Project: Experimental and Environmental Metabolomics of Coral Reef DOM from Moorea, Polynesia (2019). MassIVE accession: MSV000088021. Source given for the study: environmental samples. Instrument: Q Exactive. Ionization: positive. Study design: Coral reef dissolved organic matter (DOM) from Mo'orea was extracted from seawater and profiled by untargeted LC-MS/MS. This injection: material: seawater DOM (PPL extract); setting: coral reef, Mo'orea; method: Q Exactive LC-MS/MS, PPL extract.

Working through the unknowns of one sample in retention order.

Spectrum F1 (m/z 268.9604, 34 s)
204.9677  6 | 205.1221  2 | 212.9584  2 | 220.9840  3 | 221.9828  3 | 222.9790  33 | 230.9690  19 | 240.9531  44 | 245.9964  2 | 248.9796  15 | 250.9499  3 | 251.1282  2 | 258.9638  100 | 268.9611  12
Likely inorganic or metal-containing ion.

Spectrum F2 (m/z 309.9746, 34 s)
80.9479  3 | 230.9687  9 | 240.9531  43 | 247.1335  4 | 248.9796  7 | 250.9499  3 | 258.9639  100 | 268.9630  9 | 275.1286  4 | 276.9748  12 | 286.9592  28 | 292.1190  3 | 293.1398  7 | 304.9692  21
Likely inorganic or metal-containing ion.

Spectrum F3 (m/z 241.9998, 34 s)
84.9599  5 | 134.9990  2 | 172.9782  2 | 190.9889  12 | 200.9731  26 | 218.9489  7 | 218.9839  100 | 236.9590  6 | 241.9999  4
Likely inorganic or metal-containing ion.

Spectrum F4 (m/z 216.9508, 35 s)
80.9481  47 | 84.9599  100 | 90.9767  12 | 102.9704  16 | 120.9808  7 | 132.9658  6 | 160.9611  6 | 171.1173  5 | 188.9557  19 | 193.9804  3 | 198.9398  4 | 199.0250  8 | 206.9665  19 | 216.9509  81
Likely inorganic or metal-containing ion.

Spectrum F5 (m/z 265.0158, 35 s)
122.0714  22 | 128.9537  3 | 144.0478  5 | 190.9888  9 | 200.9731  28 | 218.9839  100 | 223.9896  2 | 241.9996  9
Likely metal adduct ion.

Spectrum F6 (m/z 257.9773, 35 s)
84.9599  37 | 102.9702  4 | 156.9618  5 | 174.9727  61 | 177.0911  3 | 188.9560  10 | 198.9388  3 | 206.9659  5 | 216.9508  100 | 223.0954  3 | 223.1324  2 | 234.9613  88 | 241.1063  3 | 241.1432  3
Likely inorganic or metal-containing ion.

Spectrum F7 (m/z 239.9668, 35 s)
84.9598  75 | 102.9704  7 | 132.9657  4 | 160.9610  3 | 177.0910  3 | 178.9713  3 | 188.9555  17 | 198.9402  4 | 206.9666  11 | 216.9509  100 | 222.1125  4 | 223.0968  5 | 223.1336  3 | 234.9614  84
Likely inorganic or metal-containing ion.

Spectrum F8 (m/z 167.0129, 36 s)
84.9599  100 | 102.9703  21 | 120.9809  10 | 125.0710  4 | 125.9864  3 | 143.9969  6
Likely inorganic or metal-containing ion.
